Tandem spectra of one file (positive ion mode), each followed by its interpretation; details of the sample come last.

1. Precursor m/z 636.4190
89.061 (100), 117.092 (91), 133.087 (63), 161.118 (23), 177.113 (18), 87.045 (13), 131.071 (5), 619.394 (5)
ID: [M+NH4]+ of C28H58O14; best candidate, uncertain: CCOCCOCCOCCOCCOCCOCCOCCOCCOCCOCCOCCOCCOCCO. Likely class: Organooxygen compounds. Confidence 0.66. tR 238 s.
Fragment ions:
  619.394 C28H59O14+ (NH3 lost)
  177.113 C8H17O4+
  161.118 C8H17O3+
  133.087 C6H13O3+
  131.071 C6H11O3+
  117.092 C6H13O2+
  89.061 C4H9O2+
  87.045 C4H7O2+
Chance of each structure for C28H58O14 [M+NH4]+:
  CCOCCOCCOCCOCCOCCOCCOCCOCCOCCOCCOCCOCCOCCO 66%
  other 34%

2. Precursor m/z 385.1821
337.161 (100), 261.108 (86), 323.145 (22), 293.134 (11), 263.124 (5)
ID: Ion formula probably C13H26N6NaO6+. Confidence 0.67. tR 230 s.
Fragment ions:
  337.161 C12H22N6NaO4+ (CH4O2 lost)
  323.145 C11H20N6NaO4+ (C2H6O2 lost)
  293.134 C10H18N6NaO3+ (C3H8O3 lost)
  261.108 C8H18N2NaO6+
Chance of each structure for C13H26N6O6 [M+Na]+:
  COCN(COC)c1nc(N(CO)CO)nc(N(COC)COC)n1 32%
  COCN(CO)c1nc(N(CO)COC)nc(N(COC)COC)n1 12%
  other 56%

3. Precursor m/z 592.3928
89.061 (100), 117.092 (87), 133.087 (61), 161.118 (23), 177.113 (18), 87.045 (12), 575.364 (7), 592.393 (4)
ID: [M+NH4]+ of C26H54O13; best candidate, uncertain: CCOCCOCCOCCOCCOCCOCCOCCOCCOCCOCCOCCOCCO. Likely class: Organooxygen compounds. Confidence 0.60. tR 233 s.
Fragment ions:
  592.393 C26H58NO13+ precursor
  177.113 C8H17O4+
  161.118 C8H17O3+
  133.087 C6H13O3+
  117.092 C6H13O2+
  89.061 C4H9O2+
  87.045 C4H7O2+
Chance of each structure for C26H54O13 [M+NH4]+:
  CCOCCOCCOCCOCCOCCOCCOCCOCCOCCOCCOCCOCCO 60%
  other 40%

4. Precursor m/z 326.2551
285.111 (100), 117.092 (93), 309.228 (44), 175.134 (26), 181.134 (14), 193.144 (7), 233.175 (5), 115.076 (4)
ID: The ion is C15H36NO6+. Likely class: Organooxygen compounds. Confidence 1.00. tR 236 s.
Fragment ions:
  309.228 C15H33O6+ (NH3 lost)
  233.175 C12H25O4+ (C3H11NO2 lost)
  193.144 C9H21O4+
  175.134 C9H19O3+
  117.092 C6H13O2+
  115.076 C6H11O2+

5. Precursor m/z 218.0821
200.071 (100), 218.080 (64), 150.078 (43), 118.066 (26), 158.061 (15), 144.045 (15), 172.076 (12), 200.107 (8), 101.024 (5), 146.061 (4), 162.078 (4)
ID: Precursor loses H2O to 200.071, CH2O2 to 172.076, C2H4O2 to 158.061. By mass alone: 118.066 C8H8N+. tR 230 s.

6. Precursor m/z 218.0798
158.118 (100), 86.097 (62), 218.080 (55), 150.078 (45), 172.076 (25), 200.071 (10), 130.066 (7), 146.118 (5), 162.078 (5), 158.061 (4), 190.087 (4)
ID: The ion is C10H13NNaO3+. Another ion of the same compound would help confirm this. tR 233 s.

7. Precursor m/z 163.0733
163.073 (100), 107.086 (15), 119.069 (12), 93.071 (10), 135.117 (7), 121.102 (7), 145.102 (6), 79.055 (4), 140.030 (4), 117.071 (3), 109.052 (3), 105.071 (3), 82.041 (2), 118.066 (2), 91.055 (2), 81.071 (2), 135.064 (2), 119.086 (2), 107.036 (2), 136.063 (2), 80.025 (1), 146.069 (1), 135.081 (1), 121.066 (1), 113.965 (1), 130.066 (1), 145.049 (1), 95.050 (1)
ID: Ion formula probably C8H12NaO2+. May be an in-source fragment. tR 240 s.

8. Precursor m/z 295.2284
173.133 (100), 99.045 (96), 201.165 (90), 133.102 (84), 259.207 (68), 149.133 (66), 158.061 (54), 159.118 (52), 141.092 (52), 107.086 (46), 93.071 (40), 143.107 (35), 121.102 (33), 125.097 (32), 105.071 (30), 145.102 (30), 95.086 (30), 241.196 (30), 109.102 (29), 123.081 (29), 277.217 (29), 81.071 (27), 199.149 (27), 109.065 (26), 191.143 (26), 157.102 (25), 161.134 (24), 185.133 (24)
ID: Ion C18H31O3+, likely [M+H]+ of C18H30O3; structure open. Confidence 0.92. tR 234 s.
Fragment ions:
  277.217 C18H29O2+ (H2O lost)
  259.207 C18H27O+ (2 H2O lost)
  241.196 C18H25+ (3 H2O lost)
  201.165 C15H21+ (C3H10O3 lost)
  199.149 C15H19+ (C3H12O3 lost)
  191.143 C13H19O+
  161.134 C12H17+
  159.118 C12H15+
  157.102 C12H13+
  149.133 C11H17+
  145.102 C11H13+
  143.107 C8H15O2+
  141.092 C8H13O2+
  133.102 C10H13+
  125.097 C8H13O+
  123.081 C8H11O+
  121.102 C9H13+
  109.102 C8H13+
  109.065 C7H9O+
  107.086 C8H11+
  105.071 C8H9+
  99.045 C5H7O2+
  95.086 C7H11+
  93.071 C7H9+
  81.071 C6H9+

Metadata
Sample origin: Epicoccum nigrum
Mass spectrometer: Q Exactive
Preparation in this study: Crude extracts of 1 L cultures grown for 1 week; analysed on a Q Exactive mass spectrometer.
Sample metadata: strain: cf0051; setting: dark; time: 1 week; material: crude extract of culture
Project: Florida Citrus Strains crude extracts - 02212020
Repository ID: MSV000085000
